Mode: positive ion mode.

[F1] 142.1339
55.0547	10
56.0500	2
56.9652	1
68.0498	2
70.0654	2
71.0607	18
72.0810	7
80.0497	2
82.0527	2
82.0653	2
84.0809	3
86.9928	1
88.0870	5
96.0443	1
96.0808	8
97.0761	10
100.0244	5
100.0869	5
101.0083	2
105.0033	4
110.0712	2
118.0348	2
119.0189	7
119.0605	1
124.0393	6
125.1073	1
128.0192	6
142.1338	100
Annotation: C7H16N3+; most likely C7H15N3 as [M+H]+. No structure assigned. Eluted at 21 s.
Fragment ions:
  142.1338 = C7H16N3+ precursor
  125.1073 = C7H13N2+ loss of NH3
  100.0869 = C4H10N3+ loss of C3H6
  97.0761 = C5H9N2+ loss of C2H7N
  96.0808 = C6H10N+ loss of CH6N2
  88.0870 = C3H10N3+ loss of C4H6
  84.0809 = C5H10N+ loss of C2H6N2
  82.0653 = C5H8N+ loss of C2H8N2
  72.0810 = C4H10N+ loss of C3H6N2
  71.0607 = C3H7N2+ loss of C4H9N
  70.0654 = C4H8N+ loss of C3H8N2
  68.0498 = C4H6N+ loss of C3H10N2
  56.0500 = C3H6N+ loss of C4H10N2
  55.0547 = C4H7+ loss of C3H9N3

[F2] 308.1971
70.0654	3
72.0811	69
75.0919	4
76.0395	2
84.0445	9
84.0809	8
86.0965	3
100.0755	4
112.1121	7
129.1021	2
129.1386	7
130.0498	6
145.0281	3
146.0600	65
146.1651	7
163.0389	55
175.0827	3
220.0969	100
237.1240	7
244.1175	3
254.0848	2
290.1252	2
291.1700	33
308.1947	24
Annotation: [M+H]+ of C16H25N3O3; a weak lead is N-caffeoylspermidine, NCCCCNCCCNC(=O)C=Cc1ccc(O)c(O)c1 or something close to it. Eluted at 25 s.
Fragment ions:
  308.1947 = C16H26N3O3+ precursor
  291.1700 = C16H23N2O3+ loss of NH3
  237.1240 = C12H17N2O3+ loss of C4H9N
  220.0969 = C12H14NO3+ loss of C4H12N2
  163.0389 = C9H7O3+
  146.1651 = C7H20N3+
  146.0600 = C9H8NO+
  130.0498 = C5H8NO3+
  129.1386 = C7H17N2+
  112.1121 = C7H14N+
  100.0755 = C5H10NO+
  84.0809 = C5H10N+
  84.0445 = C4H6NO+
  75.0919 = C3H11N2+
  72.0811 = C4H10N+
Possible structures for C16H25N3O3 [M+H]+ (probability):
  N-caffeoylspermidine, NCCCCNCCCNC(=O)C=Cc1ccc(O)c(O)c1 (0.32)
  NCCCNCCCCNC(=O)C=Cc1ccc(O)c(O)c1 (in silico) (0.04)
  not listed (0.64)

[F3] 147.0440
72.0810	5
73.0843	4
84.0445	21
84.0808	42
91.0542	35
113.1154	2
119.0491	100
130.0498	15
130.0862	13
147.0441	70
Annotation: Precursor loses CO to 119.0491. By mass alone: 91.0542 C7H7+, 84.0808 C5H10N+, 84.0445 C4H6NO+. Possible markers: 91.0542 (benzyl or tropylium), 84.0808 (lysine or pipecolate immonium), 84.0445 (glutamate or glutamine fragment). Eluted at 28 s.

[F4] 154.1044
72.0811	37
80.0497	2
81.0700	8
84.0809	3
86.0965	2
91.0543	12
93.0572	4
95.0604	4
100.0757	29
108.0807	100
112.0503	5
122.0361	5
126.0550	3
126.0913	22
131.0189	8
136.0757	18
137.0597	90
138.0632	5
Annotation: Unassigned. Eluted at 28 s.

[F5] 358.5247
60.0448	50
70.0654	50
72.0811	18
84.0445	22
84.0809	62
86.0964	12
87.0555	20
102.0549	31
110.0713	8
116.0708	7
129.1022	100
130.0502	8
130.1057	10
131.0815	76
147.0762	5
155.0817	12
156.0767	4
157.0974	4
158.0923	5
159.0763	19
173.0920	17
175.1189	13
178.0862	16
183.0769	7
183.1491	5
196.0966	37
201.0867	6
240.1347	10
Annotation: By mass alone: 158.0923 C6H12N3O2+, 155.0817 C7H11N2O2+, 131.0815 C5H11N2O2+, 130.0502 C5H8NO3+, 129.1022 C6H13N2O+, 116.0708 C5H10NO2+, 110.0713 C5H8N3+, 102.0549 C4H8NO2+, 87.0555 C3H7N2O+, 86.0964 C5H12N+, 84.0809 C5H10N+, 84.0445 C4H6NO+, 72.0811 C4H10N+, 70.0654 C4H8N+, 60.0448 C2H6NO+. Possible markers: 84.0809 (lysine or pipecolate immonium), 84.0445 (glutamate or glutamine fragment), 70.0654 (proline immonium). Eluted at 33 s.

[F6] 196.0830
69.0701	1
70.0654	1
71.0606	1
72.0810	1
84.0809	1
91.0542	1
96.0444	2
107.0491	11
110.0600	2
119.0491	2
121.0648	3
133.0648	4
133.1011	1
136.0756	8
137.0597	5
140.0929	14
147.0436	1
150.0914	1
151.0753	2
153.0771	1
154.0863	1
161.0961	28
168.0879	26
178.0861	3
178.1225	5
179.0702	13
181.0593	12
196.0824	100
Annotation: C7H10N5O2+; most likely C7H9N5O2 as [M+H]+. No structure assigned. Eluted at 33 s.

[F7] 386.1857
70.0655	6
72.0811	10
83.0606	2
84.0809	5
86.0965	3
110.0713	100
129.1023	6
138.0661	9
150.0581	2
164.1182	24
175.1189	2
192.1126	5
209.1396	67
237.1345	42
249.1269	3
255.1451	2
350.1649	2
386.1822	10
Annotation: [M+H]+ of C16H27N5O4S; a weak lead is CSCCC(NC(=O)C(NC(=O)C(N)Cc1cnc[nH]1)C(C)C)C(=O)O or something close to it. Eluted at 34 s.
Fragment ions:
  386.1822 = C16H28N5O4S+ precursor
  237.1345 = C11H17N4O2+
  209.1396 = C10H17N4O+
  192.1126 = C10H14N3O+
  164.1182 = C9H14N3+
  138.0661 = C6H8N3O+
  129.1023 = C6H13N2O+
  110.0713 = C5H8N3+
  84.0809 = C5H10N+
  72.0811 = C4H10N+
  70.0655 = C4H8N+
Possible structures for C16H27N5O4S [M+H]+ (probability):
  CSCCC(NC(=O)C(NC(=O)C(N)Cc1cnc[nH]1)C(C)C)C(=O)O (0.64)
  not listed (0.36)

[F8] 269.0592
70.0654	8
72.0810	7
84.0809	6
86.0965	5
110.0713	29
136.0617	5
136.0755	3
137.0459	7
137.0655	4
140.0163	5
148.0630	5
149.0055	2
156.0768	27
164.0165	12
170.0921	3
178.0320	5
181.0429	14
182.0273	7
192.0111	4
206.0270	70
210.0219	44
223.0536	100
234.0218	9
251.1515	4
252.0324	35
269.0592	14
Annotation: [M+H]+ of C11H12N2O4S; best candidate, uncertain: NC(Cc1cc(O)c2c(c1)SCC(=O)N2)C(=O)O. Eluted at 35 s.
Fragment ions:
  269.0592 = C11H13N2O4S+ precursor
  252.0324 = C11H10NO4S+ loss of NH3
  234.0218 = C11H8NO3S+ loss of H2O + NH3
  223.0536 = C10H11N2O2S+ loss of CH2O2
  210.0219 = C9H8NO3S+ loss of C2H5NO
  206.0270 = C10H8NO2S+ loss of CH5NO2
  192.0111 = C9H6NO2S+ loss of C2H7NO2
  182.0273 = C8H8NO2S+ loss of C3H5NO2
  181.0429 = C8H9N2OS+ loss of C3H4O3
  178.0320 = C9H8NOS+ loss of C2H5NO3
  164.0165 = C8H6NOS+
  140.0163 = C6H6NOS+
  84.0809 = C5H10N+
  70.0654 = C4H8N+
Possible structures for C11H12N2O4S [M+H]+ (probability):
  NC(Cc1cc(O)c2c(c1)SCC(=O)N2)C(=O)O (0.67)
  NC(Cc1ccc(O)c2c1SCC(=O)N2)C(=O)O (0.12)
  not listed (0.21)

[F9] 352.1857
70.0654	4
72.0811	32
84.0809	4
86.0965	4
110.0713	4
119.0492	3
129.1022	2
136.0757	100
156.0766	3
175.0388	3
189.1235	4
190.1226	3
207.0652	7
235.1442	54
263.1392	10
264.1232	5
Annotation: [M+H]+ of C17H25N3O5; a weak lead is Tyr-Ala-Val, CC(NC(=O)C(N)Cc1ccc(O)cc1)C(=O)NC(C(=O)O)C(C)C or something close to it. Eluted at 37 s.
Fragment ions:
  264.1232 = C14H18NO4+ loss of C3H8N2O
  263.1392 = C14H19N2O3+ loss of C3H7NO2
  235.1442 = C13H19N2O2+
  207.0652 = C11H11O4+
  189.1235 = C8H17N2O3+
  136.0757 = C8H10NO+
  110.0713 = C5H8N3+
  72.0811 = C4H10N+
Possible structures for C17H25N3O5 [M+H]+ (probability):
  Tyr-Val-Ala, CC(NC(=O)C(NC(=O)C(N)Cc1ccc(O)cc1)C(C)C)C(=O)O (0.07)
  Tyr-Ala-Val, CC(NC(=O)C(N)Cc1ccc(O)cc1)C(=O)NC(C(=O)O)C(C)C (0.06)
  not listed (0.87)

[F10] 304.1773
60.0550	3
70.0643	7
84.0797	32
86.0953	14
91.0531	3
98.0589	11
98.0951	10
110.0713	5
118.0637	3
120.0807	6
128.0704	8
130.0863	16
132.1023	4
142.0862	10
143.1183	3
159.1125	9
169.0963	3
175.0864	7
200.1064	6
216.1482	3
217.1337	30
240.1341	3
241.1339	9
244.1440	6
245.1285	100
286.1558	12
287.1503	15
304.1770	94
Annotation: C15H22N5O2+; most likely C15H21N5O2 as [M+H]+. No structure assigned. Eluted at 41 s.
Fragment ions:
  304.1770 = C15H22N5O2+ precursor
  287.1503 = C15H19N4O2+ loss of NH3
  245.1285 = C14H17N2O2+ loss of CH5N3
  244.1440 = C14H18N3O+ loss of CH4N2O
  217.1337 = C13H17N2O+ loss of C2H5N3O
  200.1064 = C13H14NO+
  175.0864 = C10H11N2O+
  159.1125 = C7H15N2O2+
  142.0862 = C7H12NO2+
  132.1023 = C6H14NO2+
  130.0863 = C6H12NO2+
  128.0704 = C6H10NO2+
  120.0807 = C8H10N+
  110.0713 = C5H8N3+
  70.0643 = C4H8N+
Possible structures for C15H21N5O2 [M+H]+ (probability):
  N=C(N)NCCCC1NC(=O)C(Cc2ccccc2)NC1=O (0.46)
  not listed (0.54)

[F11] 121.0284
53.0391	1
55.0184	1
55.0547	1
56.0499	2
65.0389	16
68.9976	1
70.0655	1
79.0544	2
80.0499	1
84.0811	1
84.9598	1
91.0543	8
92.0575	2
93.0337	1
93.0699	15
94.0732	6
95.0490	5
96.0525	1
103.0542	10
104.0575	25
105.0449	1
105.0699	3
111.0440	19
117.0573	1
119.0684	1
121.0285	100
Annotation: Composition C7H5O2+; not identified further. This scan alone may not settle the call. Eluted at 42 s.

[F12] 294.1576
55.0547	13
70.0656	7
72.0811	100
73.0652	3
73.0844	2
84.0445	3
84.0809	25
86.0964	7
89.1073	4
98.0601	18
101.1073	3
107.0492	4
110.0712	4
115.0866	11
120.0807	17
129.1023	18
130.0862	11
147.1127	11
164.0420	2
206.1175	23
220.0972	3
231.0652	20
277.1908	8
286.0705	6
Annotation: By mass alone: 147.1127 C6H15N2O2+, 130.0862 C6H12NO2+, 129.1023 C6H13N2O+, 120.0807 C8H10N+, 115.0866 C5H11N2O+, 98.0601 C5H8NO+, 86.0964 C5H12N+, 84.0809 C5H10N+, 72.0811 C4H10N+, 70.0656 C4H8N+, 55.0547 C4H7+. Possible markers: 120.0807 (phenylalanine immonium), 84.0809 (lysine or pipecolate immonium). Eluted at 42 s.

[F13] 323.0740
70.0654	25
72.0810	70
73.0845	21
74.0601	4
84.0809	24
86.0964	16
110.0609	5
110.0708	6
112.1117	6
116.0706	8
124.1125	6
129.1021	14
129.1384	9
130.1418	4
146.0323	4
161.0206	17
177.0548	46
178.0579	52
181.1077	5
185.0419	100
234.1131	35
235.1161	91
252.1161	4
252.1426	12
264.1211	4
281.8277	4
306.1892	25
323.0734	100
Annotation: Precursor loses C6H10O5 to 161.0206. By mass alone: 129.1021 C6H13N2O+, 116.0706 C5H10NO2+, 112.1117 C7H14N+, 110.0708 C5H8N3+, 86.0964 C5H12N+, 84.0809 C5H10N+, 72.0810 C4H10N+, 70.0654 C4H8N+. Possible markers: 86.0964 (leucine or isoleucine immonium), 84.0809 (lysine or pipecolate immonium), 70.0654 (proline immonium). Eluted at 44 s.

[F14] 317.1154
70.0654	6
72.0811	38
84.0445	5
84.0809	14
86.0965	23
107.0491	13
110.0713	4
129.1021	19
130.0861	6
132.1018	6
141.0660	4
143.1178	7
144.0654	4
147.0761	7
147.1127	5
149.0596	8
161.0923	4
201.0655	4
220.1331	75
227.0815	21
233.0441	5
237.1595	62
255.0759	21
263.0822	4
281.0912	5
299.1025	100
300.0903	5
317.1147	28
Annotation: Precursor loses SO3 to 237.1595. By mass alone: 147.0761 C5H11N2O3+, 143.1178 C7H15N2O+, 132.1018 C6H14NO2+, 130.0861 C6H12NO2+, 129.1021 C6H13N2O+, 107.0491 C7H7O+, 86.0965 C5H12N+, 84.0809 C5H10N+, 72.0811 C4H10N+, 70.0654 C4H8N+. Possible markers: 86.0965 (leucine or isoleucine immonium). Eluted at 44 s.

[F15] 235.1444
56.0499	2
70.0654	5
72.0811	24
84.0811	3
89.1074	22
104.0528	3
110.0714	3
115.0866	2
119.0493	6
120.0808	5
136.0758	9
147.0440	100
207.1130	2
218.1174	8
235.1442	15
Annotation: [M+H]+ of C13H18N2O2; best candidate, uncertain: Coumaroyl putrescin, NCCCCNC(=O)C=Cc1ccc(O)cc1. Likely class: Cinnamic acids and derivatives. Eluted at 45 s.
Fragment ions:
  235.1442 = C13H19N2O2+ precursor
  218.1174 = C13H16NO2+ loss of NH3
  147.0440 = C9H7O2+ loss of C4H12N2
  136.0758 = C8H10NO+ loss of C5H9NO
  120.0808 = C8H10N+
  119.0493 = C8H7O+
  89.1074 = C4H13N2+
  72.0811 = C4H10N+
  70.0654 = C4H8N+
Possible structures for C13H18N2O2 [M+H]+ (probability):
  Coumaroyl putrescin, NCCCCNC(=O)C=Cc1ccc(O)cc1 (0.70)
  not listed (0.30)

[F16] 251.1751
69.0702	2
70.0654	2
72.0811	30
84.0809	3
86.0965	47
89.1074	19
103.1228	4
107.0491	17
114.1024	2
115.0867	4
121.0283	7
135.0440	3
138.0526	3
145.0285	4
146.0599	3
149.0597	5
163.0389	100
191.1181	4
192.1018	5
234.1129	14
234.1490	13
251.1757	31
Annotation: C14H23N2O2+; most likely C14H22N2O2 as [M+H]+. No structure assigned. Eluted at 47 s.
Fragment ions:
  251.1757 = C14H23N2O2+ precursor
  234.1490 = C14H20NO2+ loss of NH3
  192.1018 = C11H14NO2+ loss of C3H9N
  149.0597 = C9H9O2+
  121.0283 = C7H5O2+
  107.0491 = C7H7O+
  89.1074 = C4H13N2+
  86.0965 = C5H12N+
  72.0811 = C4H10N+
Possible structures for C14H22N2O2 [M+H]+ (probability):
  NCCCCCNC(=O)CCc1ccc(O)cc1 (in silico) (0.16)
  not listed (0.84)

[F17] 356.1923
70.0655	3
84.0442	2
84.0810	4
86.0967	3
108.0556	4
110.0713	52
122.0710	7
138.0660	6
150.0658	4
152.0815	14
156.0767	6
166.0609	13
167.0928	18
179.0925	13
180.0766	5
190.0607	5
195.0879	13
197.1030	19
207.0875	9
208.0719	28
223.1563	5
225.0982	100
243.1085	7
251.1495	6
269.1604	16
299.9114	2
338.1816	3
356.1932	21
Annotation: [M+H]+ of C15H25N5O5; a weak lead is CC(C)CC(NC(=O)C(Cc1cnc[nH]1)NC(=O)C(N)CO)C(=O)O or something close to it. Eluted at 53 s.
Fragment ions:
  356.1932 = C15H26N5O5+ precursor
  269.1604 = C12H21N4O3+ loss of C3H5NO2
  251.1495 = C12H19N4O2+
  243.1085 = C9H15N4O4+
  225.0982 = C9H13N4O3+
  208.0719 = C9H10N3O3+
  207.0875 = C9H11N4O2+
  197.1030 = C8H13N4O2+
  195.0879 = C8H11N4O2+
  190.0607 = C9H8N3O2+
  180.0766 = C8H10N3O2+
  179.0925 = C8H11N4O+
  167.0928 = C7H11N4O+
  166.0609 = C7H8N3O2+
  156.0767 = C6H10N3O2+
  152.0815 = C7H10N3O+
  138.0660 = C6H8N3O+
  122.0710 = C6H8N3+
  110.0713 = C5H8N3+
  84.0810 = C5H10N+
Possible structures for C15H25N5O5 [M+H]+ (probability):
  CCC(C)C(NC(=O)C(Cc1cnc[nH]1)NC(=O)C(N)CO)C(=O)O (0.11)
  CC(C)CC(NC(=O)C(Cc1cnc[nH]1)NC(=O)C(N)CO)C(=O)O (0.04)
  not listed (0.85)

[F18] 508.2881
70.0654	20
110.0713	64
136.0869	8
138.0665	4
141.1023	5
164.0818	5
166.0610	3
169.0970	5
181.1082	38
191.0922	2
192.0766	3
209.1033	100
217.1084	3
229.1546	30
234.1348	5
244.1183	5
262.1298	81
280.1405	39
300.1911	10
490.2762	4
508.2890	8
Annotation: Tentative composition C23H38N7O6+. This ion alone may not settle the call. Eluted at 53 s.
Fragment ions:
  508.2890 = C23H38N7O6+ precursor
  300.1911 = C14H26N3O4+
  280.1405 = C12H18N5O3+
  262.1298 = C12H16N5O2+
  244.1183 = C11H18NO5+
  234.1348 = C11H16N5O+
  229.1546 = C11H21N2O3+
  209.1033 = C9H13N4O2+
  181.1082 = C8H13N4O+
  169.0970 = C8H13N2O2+
  164.0818 = C8H10N3O+
  141.1023 = C7H13N2O+
  138.0665 = C6H8N3O+
  136.0869 = C7H10N3+
  110.0713 = C5H8N3+
  70.0654 = C4H8N+

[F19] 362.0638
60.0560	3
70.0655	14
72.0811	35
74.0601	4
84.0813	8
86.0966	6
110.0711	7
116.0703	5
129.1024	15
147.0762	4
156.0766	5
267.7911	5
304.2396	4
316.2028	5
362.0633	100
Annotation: By mass alone: 156.0766 C6H10N3O2+, 147.0762 C5H11N2O3+, 129.1024 C6H13N2O+, 116.0703 C5H10NO2+, 110.0711 C5H8N3+, 86.0966 C5H12N+, 84.0813 C5H10N+, 74.0601 C3H8NO+, 72.0811 C4H10N+, 70.0655 C4H8N+. Possible markers: 110.0711 (histidine immonium), 86.0966 (leucine or isoleucine immonium), 84.0813 (lysine or pipecolate immonium). Eluted at 55 s.

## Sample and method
Source given for the study: environmental samples
Mass spectrometer: Q Exactive
Preparation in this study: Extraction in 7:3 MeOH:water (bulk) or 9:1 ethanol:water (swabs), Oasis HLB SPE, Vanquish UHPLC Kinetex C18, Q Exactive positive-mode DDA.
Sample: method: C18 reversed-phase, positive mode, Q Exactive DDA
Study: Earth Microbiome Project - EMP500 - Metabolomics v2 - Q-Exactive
